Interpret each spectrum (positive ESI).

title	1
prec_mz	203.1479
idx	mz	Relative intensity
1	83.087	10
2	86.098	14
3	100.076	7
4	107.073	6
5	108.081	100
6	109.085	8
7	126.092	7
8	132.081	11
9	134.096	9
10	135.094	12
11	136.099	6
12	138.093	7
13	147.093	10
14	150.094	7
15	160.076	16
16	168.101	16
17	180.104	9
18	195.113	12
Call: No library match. No formula scored well. By mass alone: 83.087 C6H11+. Elutes at 3.0 min.

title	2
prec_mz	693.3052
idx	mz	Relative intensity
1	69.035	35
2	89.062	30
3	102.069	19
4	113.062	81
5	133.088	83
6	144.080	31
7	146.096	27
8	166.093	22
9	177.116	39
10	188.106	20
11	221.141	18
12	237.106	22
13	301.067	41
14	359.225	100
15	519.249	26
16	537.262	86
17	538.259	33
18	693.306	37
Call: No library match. No formula scored well. By mass alone: 113.062 C6H9O2+, 69.035 C4H5O+. Elutes at 5.1 min.

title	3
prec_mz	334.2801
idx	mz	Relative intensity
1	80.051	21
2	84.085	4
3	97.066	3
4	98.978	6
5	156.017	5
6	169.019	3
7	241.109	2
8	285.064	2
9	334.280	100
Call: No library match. No formula scored well. By mass alone: 97.066 C6H9O+, 80.051 C5H6N+. Elutes at 5.2 min.

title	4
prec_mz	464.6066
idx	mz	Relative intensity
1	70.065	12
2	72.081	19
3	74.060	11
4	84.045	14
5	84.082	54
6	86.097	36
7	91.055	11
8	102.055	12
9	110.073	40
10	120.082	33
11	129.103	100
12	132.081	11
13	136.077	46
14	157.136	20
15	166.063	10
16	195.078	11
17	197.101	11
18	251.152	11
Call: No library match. No formula scored well. By mass alone: 157.136 C8H17N2O+, 132.081 C9H10N+, 120.082 C8H10N+, 102.055 C4H8NO2+, 91.055 C7H7+, 86.097 C5H12N+, 84.082 C5H10N+, 84.045 C4H6NO+, 74.060 C3H8NO+, 72.081 C4H10N+, 70.065 C4H8N+. Commonly read as 120.082 (phenylalanine immonium), 86.097 (leucine or isoleucine immonium), 84.082 (lysine or pipecolate immonium), though other structures fit. Elutes at 3.0 min.

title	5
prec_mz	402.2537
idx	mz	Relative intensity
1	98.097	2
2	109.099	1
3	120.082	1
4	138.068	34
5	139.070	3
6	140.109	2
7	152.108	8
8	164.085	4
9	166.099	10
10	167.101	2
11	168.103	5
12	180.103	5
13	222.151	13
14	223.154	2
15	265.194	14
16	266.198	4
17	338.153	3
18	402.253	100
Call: Tentatively O=C1CC2(CCCC2)CC(=O)N1CCCCN1CCN(c2ncc(O)cn2)CC1 (C21H31N5O3, [M+H]+). Confidence 0.69. Elutes at 3.6 min.
Structure candidates for C21H31N5O3 [M+H]+, most likely first: O=C1CC2(CCCC2)CC(=O)N1CCCCN1CCN(c2ncc(O)cn2)CC1: 0.69; not listed: 0.31
Fragment ions: 98.097 C6H12N+; 140.109 C8H14NO+; 152.108 C9H14NO+; 168.103 C9H14NO2+; 180.103 C10H14NO2+; 222.151 C13H20NO2+; 265.194 C15H25N2O2+; 402.253 C21H32N5O3+ precursor

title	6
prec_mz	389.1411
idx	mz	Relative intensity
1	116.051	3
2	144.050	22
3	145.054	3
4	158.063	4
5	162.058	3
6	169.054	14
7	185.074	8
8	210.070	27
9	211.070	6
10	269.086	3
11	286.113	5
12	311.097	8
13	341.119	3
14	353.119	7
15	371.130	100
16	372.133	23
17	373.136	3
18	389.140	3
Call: Ion C20H17N6O3+, likely [M+H]+ of C20H16N6O3; structure open. Confidence 0.88. Elutes at 3.9 min.
Fragment ions: 353.119 C20H13N6O+ (2 H2O lost); 371.130 C20H15N6O2+ (H2O lost); 389.140 C20H17N6O3+ precursor

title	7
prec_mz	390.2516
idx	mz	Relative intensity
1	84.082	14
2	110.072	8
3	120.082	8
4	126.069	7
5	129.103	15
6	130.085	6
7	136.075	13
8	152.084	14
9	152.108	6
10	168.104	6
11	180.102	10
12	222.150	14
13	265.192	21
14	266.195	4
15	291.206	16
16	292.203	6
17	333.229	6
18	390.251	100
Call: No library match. No formula scored well. By mass alone: 120.082 C8H10N+, 84.082 C5H10N+. Commonly read as 120.082 (phenylalanine immonium), 84.082 (lysine or pipecolate immonium), though other structures fit. Elutes at 2.8 min.

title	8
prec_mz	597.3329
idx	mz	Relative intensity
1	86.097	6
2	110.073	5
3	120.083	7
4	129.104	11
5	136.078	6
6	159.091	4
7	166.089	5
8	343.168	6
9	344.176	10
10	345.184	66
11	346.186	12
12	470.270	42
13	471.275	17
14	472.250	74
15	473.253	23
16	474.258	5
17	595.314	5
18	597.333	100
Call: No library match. No formula scored well. By mass alone: 129.104 C6H13N2O+, 86.097 C5H12N+. Elutes at 3.7 min.

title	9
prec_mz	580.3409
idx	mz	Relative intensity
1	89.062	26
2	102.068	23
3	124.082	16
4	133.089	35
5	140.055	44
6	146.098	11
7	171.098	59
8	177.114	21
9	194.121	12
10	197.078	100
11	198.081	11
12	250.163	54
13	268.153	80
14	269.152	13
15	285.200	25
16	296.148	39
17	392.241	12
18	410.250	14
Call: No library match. No formula scored well. By mass alone: 146.098 C10H12N+. Elutes at 5.1 min.

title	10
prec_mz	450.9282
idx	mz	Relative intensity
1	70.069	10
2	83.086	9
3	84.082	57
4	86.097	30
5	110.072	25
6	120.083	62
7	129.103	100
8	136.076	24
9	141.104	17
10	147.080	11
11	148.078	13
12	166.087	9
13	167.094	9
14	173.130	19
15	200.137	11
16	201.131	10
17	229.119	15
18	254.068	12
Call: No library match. No formula scored well. By mass alone: 141.104 C7H13N2O+, 86.097 C5H12N+, 84.082 C5H10N+, 83.086 C6H11+. Commonly read as 86.097 (leucine or isoleucine immonium), 84.082 (lysine or pipecolate immonium), though other structures fit. Elutes at 3.3 min.

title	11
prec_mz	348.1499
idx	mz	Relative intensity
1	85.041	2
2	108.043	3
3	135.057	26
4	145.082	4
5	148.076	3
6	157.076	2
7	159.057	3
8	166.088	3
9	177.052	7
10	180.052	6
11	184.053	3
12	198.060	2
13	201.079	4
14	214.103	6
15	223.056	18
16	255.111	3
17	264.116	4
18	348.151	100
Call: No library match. Candidate ion formulas, none certain: C16H22N5O2S+, score 0.10. By mass alone: 85.041 C3H5N2O+. Elutes at 4.3 min.

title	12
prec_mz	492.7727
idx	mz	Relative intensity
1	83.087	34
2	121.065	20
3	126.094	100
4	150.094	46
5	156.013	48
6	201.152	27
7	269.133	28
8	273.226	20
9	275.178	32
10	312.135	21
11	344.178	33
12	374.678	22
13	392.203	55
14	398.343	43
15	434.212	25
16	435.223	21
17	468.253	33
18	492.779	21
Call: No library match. No formula scored well. By mass alone: 83.087 C6H11+. Elutes at 4.4 min.

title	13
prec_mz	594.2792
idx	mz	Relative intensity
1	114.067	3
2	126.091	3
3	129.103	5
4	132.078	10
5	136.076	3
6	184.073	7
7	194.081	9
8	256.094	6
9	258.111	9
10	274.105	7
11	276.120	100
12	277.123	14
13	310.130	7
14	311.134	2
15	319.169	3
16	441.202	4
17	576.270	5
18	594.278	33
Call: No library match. Candidate ion formulas, none certain: C26H44NO14+, score 0.55. Under C26H44NO14+: fragments: 576.270 C26H42NO13+, 310.130 C15H20NO6+, 194.081 C10H12NO3+. Elutes at 3.1 min.

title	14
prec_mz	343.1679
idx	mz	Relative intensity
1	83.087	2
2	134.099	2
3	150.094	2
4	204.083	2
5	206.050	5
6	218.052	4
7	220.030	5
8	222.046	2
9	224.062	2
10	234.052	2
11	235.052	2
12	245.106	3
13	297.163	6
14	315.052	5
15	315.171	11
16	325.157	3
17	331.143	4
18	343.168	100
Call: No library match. No formula scored well. Mass differences fit H2O to 325.157, CH2O2 to 297.163. By mass alone: 83.087 C6H11+. Elutes at 3.9 min.

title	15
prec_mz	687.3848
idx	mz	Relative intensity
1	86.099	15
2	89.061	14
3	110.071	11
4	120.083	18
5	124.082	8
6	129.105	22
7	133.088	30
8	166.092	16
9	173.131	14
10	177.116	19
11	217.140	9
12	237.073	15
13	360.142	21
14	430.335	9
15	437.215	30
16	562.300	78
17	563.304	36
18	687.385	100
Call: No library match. No formula scored well. By mass alone: 89.061 C4H9O2+. Commonly read as 89.061 (polyethylene glycol unit), though other structures fit. Elutes at 4.2 min.

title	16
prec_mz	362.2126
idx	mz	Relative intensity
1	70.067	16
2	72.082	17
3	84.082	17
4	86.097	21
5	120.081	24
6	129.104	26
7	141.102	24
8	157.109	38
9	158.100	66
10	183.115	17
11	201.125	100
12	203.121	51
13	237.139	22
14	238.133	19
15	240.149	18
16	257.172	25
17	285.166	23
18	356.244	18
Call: Best ion formula, uncertain: C16H32N3O4S+. This spectrum alone may not be enough to confirm it. Confidence 0.52. Elutes at 3.1 min.
Fragment ions: 70.067 C4H8N+; 72.082 C4H10N+; 84.082 C5H10N+; 86.097 C5H12N+; 120.081 C8H10N+; 129.104 C6H13N2O+; 141.102 C7H13N2O+; 158.100 C8H16NS+; 183.115 C9H15N2O2+; 201.125 C9H17N2O3+; 203.121 C9H19N2OS+; 240.149 C15H18N3+; 257.172 C13H25N2OS+; 285.166 C14H25N2O2S+ (C2H7NO2 lost)

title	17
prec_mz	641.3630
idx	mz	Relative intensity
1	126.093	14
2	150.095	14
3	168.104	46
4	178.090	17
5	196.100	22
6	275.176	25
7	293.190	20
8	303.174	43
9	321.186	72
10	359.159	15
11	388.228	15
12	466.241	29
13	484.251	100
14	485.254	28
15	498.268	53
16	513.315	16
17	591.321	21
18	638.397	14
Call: Possibly a dimer of the ion at 321.186. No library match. No formula scored well. Elutes at 4.0 min.

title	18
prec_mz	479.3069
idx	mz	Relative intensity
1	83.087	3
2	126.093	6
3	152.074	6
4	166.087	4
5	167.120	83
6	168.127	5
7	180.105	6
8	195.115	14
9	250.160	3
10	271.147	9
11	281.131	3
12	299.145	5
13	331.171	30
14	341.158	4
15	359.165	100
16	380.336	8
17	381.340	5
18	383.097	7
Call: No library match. No formula scored well. By mass alone: 167.120 C9H15N2O+, 126.093 C7H12NO+. Elutes at 4.4 min.

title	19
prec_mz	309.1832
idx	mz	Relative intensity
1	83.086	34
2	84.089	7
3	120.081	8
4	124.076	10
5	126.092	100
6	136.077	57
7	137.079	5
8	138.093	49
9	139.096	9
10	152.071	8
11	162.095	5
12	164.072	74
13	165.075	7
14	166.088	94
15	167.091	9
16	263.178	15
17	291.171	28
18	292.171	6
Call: Composition C16H25N2O4+; not identified further. This scan alone may not settle the call. Confidence 0.91. Elutes at 3.4 min.
Fragment ions: 83.086 C6H11+; 120.081 C8H10N+; 124.076 C7H10NO+; 126.092 C7H12NO+; 136.077 C8H10NO+; 138.093 C8H12NO+; 152.071 C8H10NO2+; 164.072 C9H10NO2+; 166.088 C9H12NO2+; 263.178 C15H23N2O2+ (CH2O2 lost); 291.171 C16H23N2O3+ (H2O lost)

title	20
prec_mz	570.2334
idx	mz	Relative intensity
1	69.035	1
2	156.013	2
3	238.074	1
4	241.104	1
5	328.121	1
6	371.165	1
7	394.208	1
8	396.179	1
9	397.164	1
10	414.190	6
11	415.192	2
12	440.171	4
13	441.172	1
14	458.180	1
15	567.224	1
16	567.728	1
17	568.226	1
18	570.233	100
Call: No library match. Candidate ion formulas, none certain: C30H36NO10+, score 0.13; C22H40N3O12S+, score 0.11. By mass alone: 69.035 C4H5O+. Elutes at 5.1 min.

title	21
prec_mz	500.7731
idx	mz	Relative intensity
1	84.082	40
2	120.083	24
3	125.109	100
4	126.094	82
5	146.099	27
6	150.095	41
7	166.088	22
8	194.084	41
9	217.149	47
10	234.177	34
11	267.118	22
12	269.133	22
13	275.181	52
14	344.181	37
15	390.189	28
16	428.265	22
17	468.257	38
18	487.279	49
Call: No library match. No formula scored well. By mass alone: 84.082 C5H10N+. Commonly read as 84.082 (lysine or pipecolate immonium), though other structures fit. Elutes at 4.2 min.

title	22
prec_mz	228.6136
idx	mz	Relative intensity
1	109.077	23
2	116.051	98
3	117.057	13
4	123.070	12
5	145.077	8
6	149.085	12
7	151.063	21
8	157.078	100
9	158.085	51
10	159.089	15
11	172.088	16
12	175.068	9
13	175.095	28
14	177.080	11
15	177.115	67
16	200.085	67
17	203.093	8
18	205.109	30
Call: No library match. No formula scored well. Elutes at 3.7 min.

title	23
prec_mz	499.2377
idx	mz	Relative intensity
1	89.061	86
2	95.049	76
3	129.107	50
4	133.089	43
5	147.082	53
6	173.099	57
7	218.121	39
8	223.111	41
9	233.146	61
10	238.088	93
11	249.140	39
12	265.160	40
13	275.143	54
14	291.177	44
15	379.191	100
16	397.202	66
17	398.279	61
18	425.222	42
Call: Best ion formula, uncertain: C28H35O8+. This scan alone may not settle the call. Confidence 0.84. Elutes at 5.0 min.
Fragment ions: 95.049 C6H7O+; 147.082 C10H11O+; 223.111 C16H15O+; 265.160 C19H21O+; 275.143 C20H19O+; 291.177 C21H23O+; 379.191 C24H27O4+; 397.202 C24H29O5+

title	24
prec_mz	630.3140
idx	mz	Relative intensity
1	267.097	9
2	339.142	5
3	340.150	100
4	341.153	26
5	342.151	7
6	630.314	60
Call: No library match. Candidate ion formulas, none certain: C30H48NO13+, score 0.20. Elutes at 4.7 min.

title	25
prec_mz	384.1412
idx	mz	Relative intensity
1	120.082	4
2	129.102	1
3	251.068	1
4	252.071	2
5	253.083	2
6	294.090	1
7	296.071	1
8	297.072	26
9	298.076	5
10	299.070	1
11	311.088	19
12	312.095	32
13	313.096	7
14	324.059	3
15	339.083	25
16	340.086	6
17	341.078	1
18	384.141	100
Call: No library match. Candidate ion formulas, none certain: C16H22N3O8+, score 0.21. Mass differences fit C2H7N to 339.083. By mass alone: 120.082 C8H10N+. Elutes at 3.4 min.

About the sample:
Organism or sample type: Homo sapiens
Mass spectrometer: maXis
Preparation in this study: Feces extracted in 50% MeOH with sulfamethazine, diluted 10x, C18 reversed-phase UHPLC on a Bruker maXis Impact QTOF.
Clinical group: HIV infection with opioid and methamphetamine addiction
Material: feces
Treatment: with buffer
Method: C18 RP-UHPLC, Bruker maXis Impact
Extract: 50% methanol
Title: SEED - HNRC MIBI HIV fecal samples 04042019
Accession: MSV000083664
